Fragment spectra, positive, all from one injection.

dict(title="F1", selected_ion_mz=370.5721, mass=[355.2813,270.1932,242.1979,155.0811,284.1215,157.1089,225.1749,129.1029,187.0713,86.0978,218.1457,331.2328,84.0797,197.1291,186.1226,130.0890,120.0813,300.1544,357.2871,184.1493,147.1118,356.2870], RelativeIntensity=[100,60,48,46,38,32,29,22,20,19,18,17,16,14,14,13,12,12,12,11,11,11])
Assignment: Fragments with one fitting formula: 155.0811 C7H11N2O2+, 147.1118 C6H15N2O2+, 120.0813 C8H10N+. tR 212 s.

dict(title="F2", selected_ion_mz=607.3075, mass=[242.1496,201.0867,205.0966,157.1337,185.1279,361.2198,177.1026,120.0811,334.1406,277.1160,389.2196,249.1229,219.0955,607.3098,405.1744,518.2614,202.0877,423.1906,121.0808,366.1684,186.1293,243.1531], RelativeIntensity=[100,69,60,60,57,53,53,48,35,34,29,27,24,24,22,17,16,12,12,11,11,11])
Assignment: Likely formula C28H42N6O9 ([M+H]+, ion C28H43N6O9+). tR 212 s.
Assigned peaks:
607.3098: precursor
518.2614: C25H36N5O7+ (loss of C3H7NO2)
366.1684: C22H24NO4+
249.1229: C13H17N2O3+
242.1496: C11H20N3O3+
205.0966: C11H13N2O2+
201.0867: C8H13N2O4+
185.1279: C9H17N2O2+
177.1026: C10H13N2O+
157.1337: C8H17N2O+
120.0811: C8H10N+
Ranked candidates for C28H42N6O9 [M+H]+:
CC(C)CC(NC(=O)C(C)N)C(=O)NCC(=O)NC(Cc1ccccc1)C(=O)NC(CCC(=O)O)C(=O)NC(C)C(=O)O (in silico), p=0.11
other, p=0.89

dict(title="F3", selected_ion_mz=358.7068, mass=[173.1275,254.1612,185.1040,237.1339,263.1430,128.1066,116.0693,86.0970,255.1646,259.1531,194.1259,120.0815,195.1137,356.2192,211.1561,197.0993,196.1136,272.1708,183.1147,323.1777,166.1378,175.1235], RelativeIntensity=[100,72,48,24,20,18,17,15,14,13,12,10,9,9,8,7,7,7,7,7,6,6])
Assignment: Fragments with one fitting formula: 128.1066 C7H14NO+, 86.0970 C5H12N+. Commonly read as 86.0970 (leucine or isoleucine immonium), though other structures fit. tR 213 s.

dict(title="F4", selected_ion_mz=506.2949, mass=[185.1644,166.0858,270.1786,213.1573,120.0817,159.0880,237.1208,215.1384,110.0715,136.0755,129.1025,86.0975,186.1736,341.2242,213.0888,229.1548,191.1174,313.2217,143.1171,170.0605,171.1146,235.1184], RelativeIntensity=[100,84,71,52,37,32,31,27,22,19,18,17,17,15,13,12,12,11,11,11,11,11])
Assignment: Likely formula C25H39N5O6 ([M+H]+, ion C25H40N5O6+). A better scan would help confirm this. tR 214 s.
Assigned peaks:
313.2217: C15H29N4O3+ (loss of C10H11NO3)
229.1548: C11H21N2O3+
215.1384: C10H19N2O3+
213.0888: C12H11N3O+•
191.1174: C11H15N2O+
185.1644: C10H21N2O+
170.0605: C11H8NO+
166.0858: C9H12NO2+
159.0880: C5H11N4O2+
143.1171: C7H15N2O+
136.0755: C8H10NO+
129.1025: C6H13N2O+
110.0715: C5H8N3+

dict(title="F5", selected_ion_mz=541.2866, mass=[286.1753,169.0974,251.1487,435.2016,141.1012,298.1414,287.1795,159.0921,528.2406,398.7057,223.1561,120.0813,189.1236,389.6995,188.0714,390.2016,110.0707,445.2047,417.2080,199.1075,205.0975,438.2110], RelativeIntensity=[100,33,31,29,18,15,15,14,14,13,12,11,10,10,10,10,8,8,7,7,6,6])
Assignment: Fragments with one fitting formula: 120.0813 C8H10N+, 110.0707 C5H8N3+. tR 216 s.

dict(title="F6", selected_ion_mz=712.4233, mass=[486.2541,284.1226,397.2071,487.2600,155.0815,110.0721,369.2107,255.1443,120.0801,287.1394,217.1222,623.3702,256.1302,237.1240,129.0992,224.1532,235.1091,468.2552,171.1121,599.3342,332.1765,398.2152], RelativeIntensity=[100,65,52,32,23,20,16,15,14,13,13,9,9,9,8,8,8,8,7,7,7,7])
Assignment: Likely formula C33H57N7O10 ([M+H]+, ion C33H58N7O10+). A better scan would help confirm this. tR 217 s.
Assigned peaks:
486.2541: C21H36N5O8+
369.2107: C16H33O9+
287.1394: C16H19N2O3+
256.1302: C12H14N7+
237.1240: C12H17N2O3+
217.1222: C14H17O2+
171.1121: C8H15N2O2+
155.0815: C7H11N2O2+
120.0801: C8H10N+

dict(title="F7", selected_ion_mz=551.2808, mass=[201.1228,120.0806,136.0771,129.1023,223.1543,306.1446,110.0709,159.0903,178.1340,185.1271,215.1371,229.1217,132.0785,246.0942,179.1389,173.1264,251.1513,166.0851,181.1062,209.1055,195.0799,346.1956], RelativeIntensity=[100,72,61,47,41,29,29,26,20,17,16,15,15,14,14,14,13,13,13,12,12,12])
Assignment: Likely formula C25H38N6O8 ([M+H]+, ion C25H39N6O8+). A better scan would help confirm this. tR 218 s.
Assigned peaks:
306.1446: C15H20N3O4+
251.1513: C14H21NO3+•
229.1217: C15H17O2+
201.1228: C9H17N2O3+
195.0799: C14H11O+
181.1062: C7H17O5+
179.1389: C7H19N2O3+
178.1340: C10H16N3+
166.0851: C9H12NO2+
129.1023: C6H13N2O+
120.0806: C8H10N+
110.0709: C5H8N3+

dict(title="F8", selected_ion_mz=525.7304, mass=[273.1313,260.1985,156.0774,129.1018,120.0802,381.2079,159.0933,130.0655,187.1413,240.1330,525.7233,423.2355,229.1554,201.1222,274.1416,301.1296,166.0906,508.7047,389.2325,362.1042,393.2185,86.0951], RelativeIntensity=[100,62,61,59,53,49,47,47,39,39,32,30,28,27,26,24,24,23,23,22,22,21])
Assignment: Precursor loses NH3 to 508.7047. Fragments with one fitting formula: 130.0655 C9H8N+, 120.0802 C8H10N+. Commonly read as 130.0655 (indole methylene), 120.0802 (phenylalanine immonium), though other structures fit. tR 220 s.

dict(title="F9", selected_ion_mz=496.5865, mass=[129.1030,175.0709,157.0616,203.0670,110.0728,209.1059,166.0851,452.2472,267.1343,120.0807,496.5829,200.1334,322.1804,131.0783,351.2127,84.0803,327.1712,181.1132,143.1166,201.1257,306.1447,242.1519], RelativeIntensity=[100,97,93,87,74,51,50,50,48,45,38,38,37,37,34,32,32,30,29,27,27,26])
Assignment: Fragments with one fitting formula: 120.0807 C8H10N+, 84.0803 C5H10N+. Commonly read as 120.0807 (phenylalanine immonium), 84.0803 (lysine or pipecolate immonium), though other structures fit. tR 220 s.

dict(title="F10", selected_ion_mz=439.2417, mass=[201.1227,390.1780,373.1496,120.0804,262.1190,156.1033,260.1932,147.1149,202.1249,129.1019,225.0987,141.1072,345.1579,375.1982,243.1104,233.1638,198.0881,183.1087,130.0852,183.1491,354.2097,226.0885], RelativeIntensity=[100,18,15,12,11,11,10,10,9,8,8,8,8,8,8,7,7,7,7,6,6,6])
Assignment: Fragments with one fitting formula: 129.1019 C6H13N2O+, 120.0804 C8H10N+. tR 222 s.

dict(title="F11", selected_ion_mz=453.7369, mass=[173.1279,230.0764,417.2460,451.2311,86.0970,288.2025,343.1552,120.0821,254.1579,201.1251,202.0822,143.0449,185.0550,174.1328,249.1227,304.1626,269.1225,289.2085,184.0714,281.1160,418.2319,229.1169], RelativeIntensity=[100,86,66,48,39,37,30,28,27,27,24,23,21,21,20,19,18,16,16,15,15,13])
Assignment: Fragments with one fitting formula: 143.0449 C5H7N2O3+, 86.0970 C5H12N+. tR 222 s.

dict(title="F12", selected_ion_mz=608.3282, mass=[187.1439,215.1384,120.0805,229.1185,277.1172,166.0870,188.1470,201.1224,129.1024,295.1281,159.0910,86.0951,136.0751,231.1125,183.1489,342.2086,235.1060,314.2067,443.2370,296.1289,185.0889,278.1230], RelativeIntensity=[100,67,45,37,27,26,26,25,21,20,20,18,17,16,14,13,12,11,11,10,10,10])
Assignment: Tentative composition C29H46N5O9+. tR 226 s.
Assigned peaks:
443.2370: C21H35N2O8+ (loss of C8H11N3O)
314.2067: C15H28N3O4+
296.1289: C18H18NO3+
295.1281: C14H19N2O5+
277.1172: C14H17N2O4+
235.1060: C10H13N5O2+•
231.1125: C13H15N2O2+
229.1185: C10H17N2O4+
215.1384: C10H19N2O3+
201.1224: C9H17N2O3+
187.1439: C9H19N2O2+
183.1489: C10H19N2O+
166.0870: C9H12NO2+
159.0910: C10H11N2+
136.0751: C8H10NO+
129.1024: C6H13N2O+
120.0805: C8H10N+

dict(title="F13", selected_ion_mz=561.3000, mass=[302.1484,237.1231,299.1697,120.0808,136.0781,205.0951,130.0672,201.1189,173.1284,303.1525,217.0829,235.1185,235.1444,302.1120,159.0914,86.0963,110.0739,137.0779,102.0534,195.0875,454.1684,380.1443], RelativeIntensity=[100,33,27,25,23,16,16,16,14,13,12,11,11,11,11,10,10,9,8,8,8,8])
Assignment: Fragments with one fitting formula: 173.1284 C8H17N2O2+, 159.0914 C10H11N2+, 120.0808 C8H10N+, 86.0963 C5H12N+. Commonly read as 120.0808 (phenylalanine immonium), though other structures fit. tR 227 s.

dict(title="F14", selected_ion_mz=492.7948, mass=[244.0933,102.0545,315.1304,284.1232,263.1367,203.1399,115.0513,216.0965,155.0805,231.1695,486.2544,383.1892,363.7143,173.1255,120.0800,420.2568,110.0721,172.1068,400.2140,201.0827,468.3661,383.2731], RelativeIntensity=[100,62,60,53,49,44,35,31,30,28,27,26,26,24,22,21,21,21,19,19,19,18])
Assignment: Fragments with one fitting formula: 120.0800 C8H10N+, 102.0545 C4H8NO2+. Commonly read as 120.0800 (phenylalanine immonium), though other structures fit. tR 230 s.

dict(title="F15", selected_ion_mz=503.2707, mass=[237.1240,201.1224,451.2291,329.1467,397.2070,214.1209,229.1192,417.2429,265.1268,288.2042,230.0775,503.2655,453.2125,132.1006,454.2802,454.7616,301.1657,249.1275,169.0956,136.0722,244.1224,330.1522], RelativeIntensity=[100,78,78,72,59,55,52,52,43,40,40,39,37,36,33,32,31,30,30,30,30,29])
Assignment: Unknown. tR 232 s.

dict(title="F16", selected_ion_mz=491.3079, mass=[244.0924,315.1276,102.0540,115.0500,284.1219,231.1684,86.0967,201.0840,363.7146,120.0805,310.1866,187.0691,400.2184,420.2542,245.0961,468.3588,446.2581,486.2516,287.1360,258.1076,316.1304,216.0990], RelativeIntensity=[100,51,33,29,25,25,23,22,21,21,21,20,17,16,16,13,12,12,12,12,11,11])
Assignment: Fragments with one fitting formula: 120.0805 C8H10N+, 115.0500 C4H7N2O2+, 86.0967 C5H12N+. Commonly read as 120.0805 (phenylalanine immonium), 86.0967 (leucine or isoleucine immonium), though other structures fit. tR 233 s.

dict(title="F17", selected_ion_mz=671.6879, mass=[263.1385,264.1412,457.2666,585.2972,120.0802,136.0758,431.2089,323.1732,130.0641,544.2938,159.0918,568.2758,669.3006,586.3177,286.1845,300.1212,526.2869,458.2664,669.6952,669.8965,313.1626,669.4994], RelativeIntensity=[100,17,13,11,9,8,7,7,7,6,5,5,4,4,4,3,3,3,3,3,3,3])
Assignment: Fragments with one fitting formula: 159.0918 C10H11N2+, 136.0758 C8H10NO+, 120.0802 C8H10N+. tR 234 s.

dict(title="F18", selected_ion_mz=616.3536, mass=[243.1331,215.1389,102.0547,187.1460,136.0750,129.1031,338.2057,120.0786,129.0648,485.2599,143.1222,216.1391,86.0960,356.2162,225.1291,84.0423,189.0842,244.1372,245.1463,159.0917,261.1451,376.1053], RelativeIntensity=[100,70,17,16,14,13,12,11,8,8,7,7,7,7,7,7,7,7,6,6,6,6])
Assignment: Tentative composition C28H50N5O10+. tR 237 s.
Assigned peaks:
485.2599: C22H37N4O8+ (loss of C6H13NO2)
356.2162: C17H30N3O5+
338.2057: C17H28N3O4+
261.1451: C11H21N2O5+
243.1331: C11H19N2O4+
215.1389: C10H19N2O3+
159.0917: C10H11N2+
136.0750: C8H10NO+
129.0648: C5H9N2O2+
102.0547: C4H8NO2+
86.0960: C5H12N+
Ranked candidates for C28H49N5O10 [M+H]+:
CC(C)CC(N)C(=O)NC(CC(C)C)C(=O)NC(CC(C)C)C(=O)NC(CCC(=O)O)C(=O)NC(CCC(=O)O)C(=O)O, p=0.14
other, p=0.86

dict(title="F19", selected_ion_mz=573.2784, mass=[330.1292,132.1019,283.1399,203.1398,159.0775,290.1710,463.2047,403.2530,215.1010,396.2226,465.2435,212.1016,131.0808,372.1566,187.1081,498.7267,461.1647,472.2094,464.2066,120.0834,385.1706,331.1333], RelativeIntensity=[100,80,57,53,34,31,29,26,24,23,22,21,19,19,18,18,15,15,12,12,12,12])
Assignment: Fragments with one fitting formula: 132.1019 C6H14NO2+, 131.0808 C5H11N2O2+. tR 243 s.

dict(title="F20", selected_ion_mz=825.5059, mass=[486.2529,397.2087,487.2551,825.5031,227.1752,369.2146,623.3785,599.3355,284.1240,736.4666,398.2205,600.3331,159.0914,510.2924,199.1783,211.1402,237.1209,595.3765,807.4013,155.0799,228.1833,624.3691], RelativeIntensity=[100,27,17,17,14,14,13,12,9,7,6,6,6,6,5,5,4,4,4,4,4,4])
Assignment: Tentative composition C39H69N8O11+. tR 246 s.
Assigned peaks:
825.5031: precursor
600.3331: C26H46N7O9+
599.3355: C22H47N8O11+
369.2146: C18H25N8O+
237.1209: C8H13N8O+
227.1752: C12H23N2O2+
159.0914: C10H11N2+

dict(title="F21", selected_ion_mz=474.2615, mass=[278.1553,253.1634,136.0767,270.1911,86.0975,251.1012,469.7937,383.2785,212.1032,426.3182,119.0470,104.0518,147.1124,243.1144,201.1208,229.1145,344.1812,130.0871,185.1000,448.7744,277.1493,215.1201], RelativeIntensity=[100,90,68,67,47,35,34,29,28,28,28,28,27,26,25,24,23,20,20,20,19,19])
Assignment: Fragments with one fitting formula: 147.1124 C6H15N2O2+. tR 246 s.

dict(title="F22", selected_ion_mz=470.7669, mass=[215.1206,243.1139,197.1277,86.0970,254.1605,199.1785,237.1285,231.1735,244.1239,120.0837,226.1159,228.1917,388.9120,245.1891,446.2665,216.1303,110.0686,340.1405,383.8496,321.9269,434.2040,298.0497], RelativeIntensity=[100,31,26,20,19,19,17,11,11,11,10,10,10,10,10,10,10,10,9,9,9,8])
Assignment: Fragments with one fitting formula: 86.0970 C5H12N+. Commonly read as 86.0970 (leucine or isoleucine immonium), though other structures fit. tR 260 s.

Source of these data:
Sample origin: Homo sapiens
MS platform: maXis
Method: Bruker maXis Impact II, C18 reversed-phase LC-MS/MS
Material: sputum
Extract: ethyl acetate and methanol
Clinical group: cystic fibrosis
Dataset: Longitudinal CF Sputum Samples
